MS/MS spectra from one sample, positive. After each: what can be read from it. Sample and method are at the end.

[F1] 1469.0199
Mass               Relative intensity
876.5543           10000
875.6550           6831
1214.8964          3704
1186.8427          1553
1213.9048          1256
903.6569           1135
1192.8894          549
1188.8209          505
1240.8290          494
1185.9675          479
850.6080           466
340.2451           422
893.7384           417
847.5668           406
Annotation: Best ion formula, uncertain: C81H148NO17P2+. Much of the strong signal is not assigned to this ion. tR 65.3 min.

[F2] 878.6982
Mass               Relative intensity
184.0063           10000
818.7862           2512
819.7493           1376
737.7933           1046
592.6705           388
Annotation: Tentatively the lipid PC 44:3 (C52H98NO8P, [M+H-H2O]+). Confidence 0.65. tR 65.4 min.

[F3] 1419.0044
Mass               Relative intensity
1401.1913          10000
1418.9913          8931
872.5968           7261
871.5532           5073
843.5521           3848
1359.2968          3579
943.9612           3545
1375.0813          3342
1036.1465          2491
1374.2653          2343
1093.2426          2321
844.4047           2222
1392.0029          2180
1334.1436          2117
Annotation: Best ion formula, uncertain: C77H146NO17P2+. Much of the strong signal is not assigned to this ion. tR 65.4 min.

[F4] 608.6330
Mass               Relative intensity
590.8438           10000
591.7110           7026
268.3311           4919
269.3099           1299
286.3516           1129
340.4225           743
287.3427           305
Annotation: The ion is C40H82NO2+. A better scan would help confirm this. Much of the strong signal is not assigned to this ion. tR 65.4 min.

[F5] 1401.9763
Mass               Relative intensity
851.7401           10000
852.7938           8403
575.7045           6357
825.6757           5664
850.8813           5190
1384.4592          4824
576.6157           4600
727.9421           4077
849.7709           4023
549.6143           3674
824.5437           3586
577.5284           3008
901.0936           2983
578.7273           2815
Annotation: Best ion formula, uncertain: C77H143O17P2+. This ion alone may not settle the call. Much of the strong signal is not assigned to this ion. tR 65.4 min.

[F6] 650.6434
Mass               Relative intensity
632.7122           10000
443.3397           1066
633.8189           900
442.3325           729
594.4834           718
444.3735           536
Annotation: The ion is C42H84NO3+. A better scan would help confirm this. tR 65.5 min.

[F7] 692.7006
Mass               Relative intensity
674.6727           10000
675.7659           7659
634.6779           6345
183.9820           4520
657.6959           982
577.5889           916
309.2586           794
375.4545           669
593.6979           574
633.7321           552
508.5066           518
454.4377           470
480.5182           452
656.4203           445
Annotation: Reads as inorganic or metal-containing ion. Confidence 0.65. tR 65.5 min.

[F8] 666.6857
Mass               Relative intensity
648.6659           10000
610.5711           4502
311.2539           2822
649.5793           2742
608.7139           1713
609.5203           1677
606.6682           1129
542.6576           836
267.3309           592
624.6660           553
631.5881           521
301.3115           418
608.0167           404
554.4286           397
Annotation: Reads as inorganic or metal-containing ion. Confidence 0.65. tR 65.5 min.

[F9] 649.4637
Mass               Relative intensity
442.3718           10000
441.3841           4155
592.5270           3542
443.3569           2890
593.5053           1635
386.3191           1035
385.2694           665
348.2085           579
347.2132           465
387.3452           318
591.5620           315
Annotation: Best ion formula, uncertain: C42H64O3P+. The selected precursor is its M+2 isotope peak. Confidence 0.65. tR 65.6 min.

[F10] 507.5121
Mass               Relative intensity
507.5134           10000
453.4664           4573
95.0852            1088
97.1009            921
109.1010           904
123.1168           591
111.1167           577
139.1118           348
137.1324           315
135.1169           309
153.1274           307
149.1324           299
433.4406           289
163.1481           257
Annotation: Best ion formula, uncertain: C34H67O2+. Confidence 0.52. tR 65.7 min.
Peak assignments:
  m/z 507.5134 precursor
  m/z 453.4664 C30H61O2+
  m/z 433.4406 C30H57O+
  m/z 163.1481 C12H19+
  m/z 153.1274 C10H17O+
  m/z 149.1324 C11H17+
  m/z 139.1118 C9H15O+
  m/z 137.1324 C10H17+
  m/z 135.1169 C10H15+
  m/z 123.1168 C9H15+
  m/z 111.1167 C8H15+
  m/z 109.1010 C8H13+
  m/z 97.1009 C7H13+
  m/z 95.0852 C7H11+

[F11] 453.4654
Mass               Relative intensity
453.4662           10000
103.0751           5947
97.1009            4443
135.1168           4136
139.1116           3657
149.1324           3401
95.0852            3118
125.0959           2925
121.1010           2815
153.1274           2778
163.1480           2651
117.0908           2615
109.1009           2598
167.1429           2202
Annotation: Tentatively methyl nonacosanoate, CCCCCCCCCCCCCCCCCCCCCCCCCCCCC(=O)OC or a related isomer (C30H60O2, [M+H]+). Class: Fatty Acyls. Confidence 0.51. tR 65.7 min.
Peak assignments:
  m/z 453.4662 precursor
  m/z 167.1429 C11H19O+
  m/z 163.1480 C12H19+
  m/z 153.1274 C10H17O+
  m/z 149.1324 C11H17+
  m/z 139.1116 C9H15O+
  m/z 135.1168 C10H15+
  m/z 125.0959 C8H13O+
  m/z 121.1010 C9H13+
  m/z 117.0908 C6H13O2+
  m/z 109.1009 C8H13+
  m/z 103.0751 C5H11O2+
  m/z 97.1009 C7H13+
  m/z 95.0852 C7H11+
Chance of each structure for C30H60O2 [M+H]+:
  methyl nonacosanoate, CCCCCCCCCCCCCCCCCCCCCCCCCCCCC(=O)OC, p=0.37
  ethyl octacosanoate, CCCCCCCCCCCCCCCCCCCCCCCCCCCC(=O)OCC, p=0.06
  Octyl docosanoate, CCCCCCCCCCCCCCCCCCCCCC(=O)OCCCCCCCC, p=0.04
  none of these, p=0.53

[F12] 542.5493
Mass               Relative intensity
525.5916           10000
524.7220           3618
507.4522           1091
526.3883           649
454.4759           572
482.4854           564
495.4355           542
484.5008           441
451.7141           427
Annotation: Best ion formula, uncertain: C34H72NO3+. A better scan would help confirm this. Much of the strong signal is not assigned to this ion. tR 65.7 min.

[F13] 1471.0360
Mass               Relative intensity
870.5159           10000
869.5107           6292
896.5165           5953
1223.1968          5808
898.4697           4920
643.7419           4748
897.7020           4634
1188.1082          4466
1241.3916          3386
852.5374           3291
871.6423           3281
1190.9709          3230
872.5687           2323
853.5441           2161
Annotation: Best ion formula, uncertain: C81H150NO17P2+. Much of the strong signal is not assigned to this ion. tR 65.7 min.

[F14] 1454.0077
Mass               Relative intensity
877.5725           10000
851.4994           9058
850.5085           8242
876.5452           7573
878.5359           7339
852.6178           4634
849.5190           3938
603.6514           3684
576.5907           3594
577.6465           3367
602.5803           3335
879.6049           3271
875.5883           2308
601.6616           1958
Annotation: Best ion formula, uncertain: C81H147O17P2+. This ion alone may not settle the call. Much of the strong signal is not assigned to this ion. tR 65.8 min.

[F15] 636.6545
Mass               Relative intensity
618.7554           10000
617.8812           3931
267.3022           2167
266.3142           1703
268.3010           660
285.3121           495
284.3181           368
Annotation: Reads as inorganic or metal-containing ion. A better scan would help confirm this. Confidence 0.78. tR 65.8 min.

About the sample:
Species: Homo sapiens
MS platform: LTQ Orbitrap Velos
Preparation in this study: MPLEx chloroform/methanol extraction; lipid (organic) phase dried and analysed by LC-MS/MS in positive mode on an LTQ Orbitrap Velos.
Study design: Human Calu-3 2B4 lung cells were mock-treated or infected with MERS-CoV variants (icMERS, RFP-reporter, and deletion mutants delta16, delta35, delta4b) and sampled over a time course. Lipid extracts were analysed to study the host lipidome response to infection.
Material: Calu-3 2B4 cells
Time: 12 hours
Method: lipidomics, positive mode
Treatment: MERS-CoV expressing RFP infection
Data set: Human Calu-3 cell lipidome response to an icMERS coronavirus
